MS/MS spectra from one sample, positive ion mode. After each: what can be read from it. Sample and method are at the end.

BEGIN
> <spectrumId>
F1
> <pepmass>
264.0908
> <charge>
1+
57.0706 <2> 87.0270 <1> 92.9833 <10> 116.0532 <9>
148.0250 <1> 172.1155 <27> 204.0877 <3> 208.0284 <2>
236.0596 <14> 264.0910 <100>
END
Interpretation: Mass differences fit C2H4 to 236.0596. Fragments with one fitting formula: 57.0706 C4H9+. RT 0.4 min. CE 30.

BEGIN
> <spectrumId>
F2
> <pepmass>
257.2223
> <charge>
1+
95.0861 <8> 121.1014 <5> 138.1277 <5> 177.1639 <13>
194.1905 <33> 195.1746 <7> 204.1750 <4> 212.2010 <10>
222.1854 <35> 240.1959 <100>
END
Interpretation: C14H29N2O2+; most likely C14H28N2O2 as [M+H]+. No structure assigned. Estimated probability 0.79. RT 0.6 min. CE 30.
Peaks:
  240.1959: C14H26NO2+ (NH3 lost)
  222.1854: C14H24NO+ (H2O + NH3 lost)
  212.2010: C13H26NO+ (CH3NO lost)
  204.1750: C14H22N+ (2 H2O + NH3 lost)
  195.1746: C13H23O+ (CH6N2O lost)
  194.1905: C13H24N+ (CH5NO2 lost)
  177.1639: C13H21+ (CH8N2O2 lost)
  138.1277: C9H16N+ (C5H13NO2 lost)
  121.1014: C9H13+ (C5H16N2O2 lost)
  95.0861: C7H11+ (C7H18N2O2 lost)
Possible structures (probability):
  0.44 tetradecanediamide, NC(=O)CCCCCCCCCCCCC(N)=O as [M+H]+
  0.07 13-cyanotridecanoic acid, N#CCCCCCCCCCCCCC(=O)O as [M+NH4]+
  0.49 none of these

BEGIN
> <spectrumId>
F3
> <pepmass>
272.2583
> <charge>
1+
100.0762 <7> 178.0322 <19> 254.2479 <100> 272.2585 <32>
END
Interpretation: C16H34NO2+; most likely C16H33NO2 as [M+H]+. No structure assigned. Estimated probability 0.79. RT 0.6 min. CE 30.
Peaks:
  272.2585: C16H34NO2+ precursor
  254.2479: C16H32NO+ (H2O lost)
  100.0762: C5H10NO+ (C11H24O lost)
Possible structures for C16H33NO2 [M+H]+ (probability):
  0.11 CCCCCCCCCCCCN1CCOC(O)C1 (in silico)
  0.89 none of these

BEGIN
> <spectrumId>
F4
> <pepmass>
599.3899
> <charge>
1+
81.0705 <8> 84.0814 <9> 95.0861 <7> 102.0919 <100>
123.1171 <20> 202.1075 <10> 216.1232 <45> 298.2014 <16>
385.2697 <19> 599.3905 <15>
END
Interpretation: Fragments with one fitting formula: 123.1171 C9H15+, 102.0919 C5H12NO+, 95.0861 C7H11+, 84.0814 C5H10N+, 81.0705 C6H9+. RT 0.8 min. CE 30.

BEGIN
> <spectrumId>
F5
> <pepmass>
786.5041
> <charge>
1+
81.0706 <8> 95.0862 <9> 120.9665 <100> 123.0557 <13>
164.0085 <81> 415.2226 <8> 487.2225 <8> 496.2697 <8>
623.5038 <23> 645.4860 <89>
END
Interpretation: Ion formula C43H74NNaO8P+; adduct and structure open. RT 1.1 min. CE 30.

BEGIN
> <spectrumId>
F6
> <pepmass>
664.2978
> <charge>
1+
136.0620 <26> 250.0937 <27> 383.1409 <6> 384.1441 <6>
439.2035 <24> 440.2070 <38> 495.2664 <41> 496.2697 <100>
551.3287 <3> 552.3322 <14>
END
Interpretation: Ranked ion formulas (unconfirmed): C34H42N5O9+ (86% of fragment height). Fragments with one fitting formula: 136.0620 C5H6N5+. Often a marker: 136.0620 (protonated adenine); isomers are possible. The spectrum may be mixed. RT 1.3 min. CE 30.

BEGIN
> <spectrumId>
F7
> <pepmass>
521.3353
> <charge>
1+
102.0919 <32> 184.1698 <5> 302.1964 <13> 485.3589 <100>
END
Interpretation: Ranked ion formulas (unconfirmed): C26H50ClN2O6+ (81% of fragment height). Fragments with one fitting formula: 102.0919 C5H12NO+. RT 2.1 min. CE 30.

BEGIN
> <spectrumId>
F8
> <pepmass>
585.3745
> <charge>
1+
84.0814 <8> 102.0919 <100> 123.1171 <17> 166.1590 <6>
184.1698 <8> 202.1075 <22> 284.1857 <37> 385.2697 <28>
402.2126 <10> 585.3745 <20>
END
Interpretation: Best ion formula, uncertain: C30H53N2O9+. Estimated probability 0.69. RT 2.2 min. CE 30.
Peaks:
  585.3745: C30H53N2O9+ precursor
  402.2126: C19H32NO8+ (C11H21NO lost)
  284.1857: C15H26NO4+
  202.1075: C9H16NO4+
  184.1698: C11H22NO+
  166.1590: C11H20N+
  123.1171: C9H15+
  102.0919: C5H12NO+
  84.0814: C5H10N+
Possible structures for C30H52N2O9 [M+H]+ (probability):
  0.10 CC1(C)CC(OC(=O)CCC(=O)OC2CC(C)(C)N(CCOC(=O)CCC(=O)O)C(C)(C)C2)CC(C)(C)N1CCO (in silico)
  0.90 none of these

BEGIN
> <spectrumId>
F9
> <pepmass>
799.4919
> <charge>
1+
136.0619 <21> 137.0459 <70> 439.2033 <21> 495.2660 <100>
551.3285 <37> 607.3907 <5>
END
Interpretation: Fragments with one fitting formula: 137.0459 C5H5N4O+, 136.0619 C5H6N5+. Often a marker: 136.0619 (protonated adenine); isomers are possible. RT 3.3 min. CE 30.

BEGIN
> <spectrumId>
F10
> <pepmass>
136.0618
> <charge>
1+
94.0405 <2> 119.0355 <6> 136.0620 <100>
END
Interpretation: Ion formula C5H6N5+; adduct and structure open. May be an in-source fragment. Estimated probability 1.00. RT 3.8 min. CE 30.
Peaks:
  136.0620: C5H6N5+ precursor
  119.0355: C5H3N4+ (NH3 lost)
  94.0405: C4H4N3+ (CH2N2 lost)

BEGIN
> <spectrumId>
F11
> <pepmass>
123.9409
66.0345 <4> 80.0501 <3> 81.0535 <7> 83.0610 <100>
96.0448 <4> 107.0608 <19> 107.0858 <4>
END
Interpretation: Unassigned. The spectrum may be mixed. RT 4.3 min. CE 30.

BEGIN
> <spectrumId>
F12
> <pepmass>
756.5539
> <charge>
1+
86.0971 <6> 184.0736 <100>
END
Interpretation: C42H79NO8P+; most likely C42H78NO8P as [M+H]+. No structure assigned. Estimated probability 0.93. RT 6.0 min. CE 30.
Peaks:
  184.0736: C5H15NO4P+
  86.0971: C5H12N+

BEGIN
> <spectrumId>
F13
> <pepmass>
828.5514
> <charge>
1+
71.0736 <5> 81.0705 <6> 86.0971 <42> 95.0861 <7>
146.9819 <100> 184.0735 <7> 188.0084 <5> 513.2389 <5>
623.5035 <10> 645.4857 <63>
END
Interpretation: C46H80NNaO8P+; most likely C46H80NO8P as [M+Na]+. No structure assigned. Class: Glycerophospholipids. Estimated probability 0.88. RT 6.0 min. CE 30.
Peaks:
  645.4857: C34H71NaO7P+ (C12H9NO lost)
  513.2389: C27H39NaO6P+
  188.0084: C4H8NNaO4P+
  146.9819: C2H5NaO4P+
  95.0861: C7H11+
  86.0971: C5H12N+
  81.0705: C6H9+

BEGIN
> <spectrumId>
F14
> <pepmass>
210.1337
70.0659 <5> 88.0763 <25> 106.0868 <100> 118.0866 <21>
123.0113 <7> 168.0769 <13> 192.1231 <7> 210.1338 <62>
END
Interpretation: [M+H]+ of C8H19NO5, probably bis-tris, OCCN(CCO)C(CO)(CO)CO. Class: Organonitrogen compounds. Estimated probability 0.87. The spectrum may be mixed. RT 6.4 min. CE 30.
Peaks:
  210.1338: C8H20NO5+ precursor
  192.1231: C8H18NO4+ (H2O lost)
  118.0866: C5H12NO2+ (C3H8O3 lost)
  106.0868: C4H12NO2+ (*N(CCO)CCO)
  88.0763: C4H10NO+ (C4H10O4 lost)
  70.0659: C4H8N+ (C4H12O5 lost)
Possible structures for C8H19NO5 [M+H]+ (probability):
  0.87 bis-tris, OCCN(CCO)C(CO)(CO)CO
  0.13 none of these

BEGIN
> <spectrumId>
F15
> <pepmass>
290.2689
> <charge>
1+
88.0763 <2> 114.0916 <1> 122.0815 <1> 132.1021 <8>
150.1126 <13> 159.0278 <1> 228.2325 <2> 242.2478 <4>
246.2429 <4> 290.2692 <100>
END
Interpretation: [M]+ of C16H36NO3; a weak lead is decyl-tris(2-hydroxyethyl)azanium, CCCCCCCCCC[N+](CCO)(CCO)CCO or something close to it. Estimated probability 0.69. RT 6.9 min. CE 30.
Peaks:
  290.2692: C16H36NO3+ precursor
  246.2429: C14H32NO2+ (C2H4O lost)
  242.2478: C15H32NO+ (CH4O2 lost)
  228.2325: C14H30NO+ (C2H6O2 lost)
  150.1126: C6H16NO3+ (C10H20 lost)
  132.1021: C6H14NO2+ (C10H22O lost)
  122.0815: C4H12NO3+ (C12H24 lost)
  114.0916: C6H12NO+ (C10H24O2 lost)
  88.0763: C4H10NO+
Possible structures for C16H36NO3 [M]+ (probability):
  0.69 decyl-tris(2-hydroxyethyl)azanium, CCCCCCCCCC[N+](CCO)(CCO)CCO
  0.31 none of these

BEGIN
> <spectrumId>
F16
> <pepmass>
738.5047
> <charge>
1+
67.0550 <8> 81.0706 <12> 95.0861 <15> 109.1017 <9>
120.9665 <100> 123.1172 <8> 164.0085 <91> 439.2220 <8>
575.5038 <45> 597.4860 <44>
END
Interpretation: Ion formula C39H74NNaO8P+; adduct and structure open. Class: Glycerophospholipids. Estimated probability 0.97. RT 6.9 min. CE 30.
Peaks:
  597.4860: C37H66NaO4+ (C2H8NO4P lost)
  164.0085: C2H8NNaO4P+
  123.1172: C9H15+
  109.1017: C8H13+
  95.0861: C7H11+
  81.0706: C6H9+
  67.0550: C5H7+

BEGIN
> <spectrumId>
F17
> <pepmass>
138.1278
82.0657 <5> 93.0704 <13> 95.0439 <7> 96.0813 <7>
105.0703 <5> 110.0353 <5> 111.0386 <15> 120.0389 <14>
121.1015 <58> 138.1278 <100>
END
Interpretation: Best ion formula, uncertain: C9H16N+. Estimated probability 0.78. RT 7.0 min. CE 30.
Peaks:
  138.1278: C9H16N+ precursor
  121.1015: C9H13+ (NH3 lost)
  96.0813: C6H10N+ (C3H6 lost)
  93.0704: C7H9+ (C2H7N lost)
  82.0657: C5H8N+ (C4H8 lost)

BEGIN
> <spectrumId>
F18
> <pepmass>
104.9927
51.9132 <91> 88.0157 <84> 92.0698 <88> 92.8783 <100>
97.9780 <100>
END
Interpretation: Reads as inorganic or metal-containing ion. Estimated probability 0.65. RT 7.5 min. CE 30.

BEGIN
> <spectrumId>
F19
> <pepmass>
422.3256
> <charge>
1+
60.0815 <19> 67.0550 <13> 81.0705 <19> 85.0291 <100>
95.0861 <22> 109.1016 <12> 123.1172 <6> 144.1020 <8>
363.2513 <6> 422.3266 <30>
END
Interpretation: C23H45NNaO4+; most likely C23H45NO4 as [M+Na]+. No structure assigned. Class: Fatty Acyls. Another ion of the same compound would help confirm this. Estimated probability 0.79. RT 7.8 min. CE 30.
Peaks:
  422.3266: C23H45NNaO4+ precursor
  363.2513: C20H36NaO4+ (C3H9N lost)
  144.1020: C7H14NO2+
  123.1172: C9H15+
  109.1016: C8H13+
  95.0861: C7H11+
  85.0291: C4H5O2+
  81.0705: C6H9+
  67.0550: C5H7+
  60.0815: C3H10N+

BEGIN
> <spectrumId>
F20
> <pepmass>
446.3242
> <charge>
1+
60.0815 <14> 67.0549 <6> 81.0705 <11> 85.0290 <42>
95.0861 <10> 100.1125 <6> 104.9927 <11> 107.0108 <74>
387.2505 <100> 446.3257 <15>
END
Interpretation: Ion formula C25H45NNaO4+; adduct and structure open. Class: Fatty Acyls. Estimated probability 0.99. RT 7.8 min. CE 30.
Peaks:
  446.3257: C25H45NNaO4+ precursor
  107.0108: C4H4NaO2+
  100.1125: C6H14N+
  95.0861: C7H11+
  85.0290: C4H5O2+
  81.0705: C6H9+
  67.0549: C5H7+
  60.0815: C3H10N+

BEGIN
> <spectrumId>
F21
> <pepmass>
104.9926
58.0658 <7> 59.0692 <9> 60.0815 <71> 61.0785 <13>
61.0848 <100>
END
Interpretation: Unassigned. The spectrum may be mixed. RT 9.3 min. CE 30.

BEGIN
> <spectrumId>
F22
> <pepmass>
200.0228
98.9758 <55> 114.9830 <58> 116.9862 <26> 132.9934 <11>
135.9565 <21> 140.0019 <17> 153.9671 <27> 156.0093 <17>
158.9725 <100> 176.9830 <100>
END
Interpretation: Reads as inorganic or metal-containing ion. Estimated probability 0.80. RT 9.3 min. CE 30.

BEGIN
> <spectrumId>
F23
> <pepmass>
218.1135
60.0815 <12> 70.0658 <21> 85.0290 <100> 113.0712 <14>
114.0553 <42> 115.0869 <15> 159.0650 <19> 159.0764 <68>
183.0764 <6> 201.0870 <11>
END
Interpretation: [M+H]+ of C8H15N3O4; best candidate, uncertain: Acetylcitrulline, CC(=O)NC(CCCNC(N)=O)C(=O)O. Class: Carboxylic acids and derivatives. Estimated probability 0.65. RT 9.6 min. CE 30.
Peaks:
  201.0870: C8H13N2O4+ (NH3 lost)
  183.0764: C8H11N2O3+ (H2O + NH3 lost)
  159.0764: C6H11N2O3+ (C2H5NO lost)
  159.0650: C7H11O4+ (CH5N3 lost)
  115.0869: C5H11N2O+ (C3H5NO3 lost)
  114.0553: C5H8NO2+ (C3H8N2O2 lost)
  113.0712: C5H9N2O+ (C3H7NO3 lost)
  85.0290: C4H5O2+ (C4H11N3O2 lost)
  70.0658: C4H8N+ (C4H8N2O4 lost)
  60.0815: C3H10N+ (C5H6N2O4 lost)
Possible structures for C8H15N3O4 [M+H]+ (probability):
  0.65 Acetylcitrulline, CC(=O)NC(CCCNC(N)=O)C(=O)O
  0.35 none of these

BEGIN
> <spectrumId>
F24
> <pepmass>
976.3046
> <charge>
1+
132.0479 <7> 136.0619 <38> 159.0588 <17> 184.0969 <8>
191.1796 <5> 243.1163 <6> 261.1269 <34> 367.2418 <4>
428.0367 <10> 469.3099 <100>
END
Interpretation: C35H61N7O17P3S+; most likely C35H60N7O17P3S as [M+H]+. No structure assigned. Class: Fatty Acyls. Estimated probability 0.98. RT 9.9 min. CE 30.
Peaks:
  191.1796: C14H23+
  159.0588: C6H11N2OS+
  132.0479: C5H10NOS+
Possible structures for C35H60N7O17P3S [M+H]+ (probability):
  0.30 tetradecenoyl-CoA, CCCCC=CCCCCCCCC(=O)SCCNC(=O)CCNC(=O)C(O)C(C)(C)COP(=O)(O)OP(=O)(O)OCC1OC(n2cnc3c(N)ncnc32)C(O)C1OP(=O)(O)O
  0.70 none of these

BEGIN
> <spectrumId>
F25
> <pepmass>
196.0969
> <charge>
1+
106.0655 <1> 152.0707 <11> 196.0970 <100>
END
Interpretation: Ion formula C10H14NO3+; adduct and structure open. Estimated probability 0.98. RT 10.3 min. CE 30.
Peaks:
  196.0970: C10H14NO3+ precursor
  152.0707: C8H10NO2+ (C2H4O lost)
  106.0655: C7H8N+ (C3H6O3 lost)

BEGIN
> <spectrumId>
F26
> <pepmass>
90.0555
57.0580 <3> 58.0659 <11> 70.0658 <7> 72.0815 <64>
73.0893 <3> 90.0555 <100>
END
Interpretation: Not annotated. RT 10.3 min. CE 30.

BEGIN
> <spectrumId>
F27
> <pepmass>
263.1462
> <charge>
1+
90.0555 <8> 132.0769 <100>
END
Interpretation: Ion formula C8H19N6O4+; adduct and structure open. Estimated probability 1.00. RT 10.5 min. CE 30.
Peaks:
  132.0769: C4H10N3O2+ (C4H9N3O2 lost)
  90.0555: C3H8NO2+ (C5H11N5O2 lost)

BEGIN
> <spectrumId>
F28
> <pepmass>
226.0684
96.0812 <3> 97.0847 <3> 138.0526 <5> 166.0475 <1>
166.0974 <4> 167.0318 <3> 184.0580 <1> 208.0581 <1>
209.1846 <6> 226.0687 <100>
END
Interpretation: C8H13NNaO5+; most likely C8H13NO5 as [M+Na]+. No structure assigned. RT 10.5 min. CE 30.

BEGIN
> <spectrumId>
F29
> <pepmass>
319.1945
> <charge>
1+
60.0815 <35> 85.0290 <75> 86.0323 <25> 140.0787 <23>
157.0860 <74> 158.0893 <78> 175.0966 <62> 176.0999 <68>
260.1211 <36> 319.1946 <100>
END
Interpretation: Ion formula C15H28NO6+; adduct and structure open. Class: Fatty Acyls. The selected precursor is its M+1 isotope peak. Estimated probability 0.98. RT 10.8 min. CE 30.

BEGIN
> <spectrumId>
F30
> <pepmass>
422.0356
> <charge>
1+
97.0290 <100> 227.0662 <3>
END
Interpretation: [M+NH4]+ of C9H14N2O12P2, probably Uridine 5'-diphosphate, O=c1ccn(C2OC(COP(=O)(O)OP(=O)(O)O)C(O)C2O)c(=O)[nH]1. Class: Pyrimidine nucleotides. Estimated probability 0.88. RT 11.2 min. CE 30.
Peaks:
  97.0290: C5H5O2+
Possible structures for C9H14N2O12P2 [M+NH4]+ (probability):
  0.88 Uridine 5'-diphosphate, O=c1ccn(C2OC(COP(=O)(O)OP(=O)(O)O)C(O)C2O)c(=O)[nH]1
  0.12 none of these

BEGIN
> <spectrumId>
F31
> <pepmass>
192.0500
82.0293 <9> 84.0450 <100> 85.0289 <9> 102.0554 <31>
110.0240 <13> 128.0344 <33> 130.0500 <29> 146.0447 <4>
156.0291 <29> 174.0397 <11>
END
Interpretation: [M+H]+ of C6H9NO6; best candidate, uncertain: Carboxyglutamic acid, NC(CC(C(=O)O)C(=O)O)C(=O)O. Class: Carboxylic acids and derivatives. Estimated probability 0.55. RT 11.3 min. CE 30.
Peaks:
  174.0397: C6H8NO5+ (H2O lost)
  156.0291: C6H6NO4+ (2 H2O lost)
  146.0447: C5H8NO4+ (CH2O2 lost)
  130.0500: C5H8NO3+ (CH2O3 lost)
  128.0344: C5H6NO3+ (CH2O2 + H2O lost)
  110.0240: C5H4NO2+ (CH6O4 lost)
  102.0554: C4H8NO2+ (C2H2O4 lost)
  85.0289: C4H5O2+ (C2H5NO4 lost)
  84.0450: C4H6NO+ (C2H4O5 lost)
  82.0293: C4H4NO+ (C2H6O5 lost)
Possible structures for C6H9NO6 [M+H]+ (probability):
  0.55 Carboxyglutamic acid, NC(CC(C(=O)O)C(=O)O)C(=O)O
  0.45 none of these

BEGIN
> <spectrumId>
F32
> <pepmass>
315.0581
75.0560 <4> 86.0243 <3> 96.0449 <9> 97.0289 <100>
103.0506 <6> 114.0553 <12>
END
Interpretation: [M+H]+ of C8H15N2O9P; best candidate, uncertain: Phosphoribosyl-N-formylglycineamide, O=CNCC(=O)NC1OC(COP(=O)(O)O)C(O)C1O. Estimated probability 0.56. RT 11.4 min. CE 30.
Peaks:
  114.0553: C5H8NO2+
  103.0506: C3H7N2O2+
  97.0289: C5H5O2+
  96.0449: C5H6NO+
  75.0560: C2H7N2O+
Possible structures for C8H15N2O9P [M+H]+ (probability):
  0.56 Phosphoribosyl-N-formylglycineamide, O=CNCC(=O)NC1OC(COP(=O)(O)O)C(O)C1O
  0.04 O=CNCC(=O)NC1OCC(O)C(O)C1OP(=O)(O)O
  0.04 NC(=O)CN(C=O)C1OC(CO)C(O)C1OP(=O)(O)O
  0.36 none of these

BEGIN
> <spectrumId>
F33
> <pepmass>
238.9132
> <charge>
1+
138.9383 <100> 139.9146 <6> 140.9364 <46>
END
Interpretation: Reads as inorganic or metal-containing ion. Estimated probability 0.80. RT 12.0 min. CE 30.

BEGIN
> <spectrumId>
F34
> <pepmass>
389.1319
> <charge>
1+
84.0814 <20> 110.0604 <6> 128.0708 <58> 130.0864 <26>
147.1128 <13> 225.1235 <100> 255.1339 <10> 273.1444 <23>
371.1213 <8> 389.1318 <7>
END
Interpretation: C12H26N2O10P+; most likely C12H25N2O10P as [M+H]+. No structure assigned. Estimated probability 0.81. RT 12.4 min. CE 30.
Peaks:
  389.1318: C12H26N2O10P+ precursor
  225.1235: C11H17N2O3+ (CH9O7P lost)
  147.1128: C6H15N2O2+
  130.0864: C6H12NO2+
  128.0708: C6H10NO2+
  110.0604: C6H8NO+
  84.0814: C5H10N+
Possible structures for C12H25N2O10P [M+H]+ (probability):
  0.30 Fructoselysine 6-phosphate, NC(CCCCNCC(=O)C(O)C(O)C(O)COP(=O)(O)O)C(=O)O
  0.05 NC(CCCCNCC(=O)C(OP(=O)(O)O)C(O)C(O)CO)C(=O)O (in silico)
  0.04 NCCCCC(NCC(=O)C(OP(=O)(O)O)C(O)C(O)CO)C(=O)O
  0.61 none of these

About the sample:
Organism or sample type: Mus musculus
MS platform: Thermo Q Exactive HF-X Orbitrap
Extract: acetonitrile/methanol/water 4/4/2
Genotype: hepatic Pptc7 knockout
Treatment: fasting 18 h
Material: Liver
Method: HILIC positive mode
Study: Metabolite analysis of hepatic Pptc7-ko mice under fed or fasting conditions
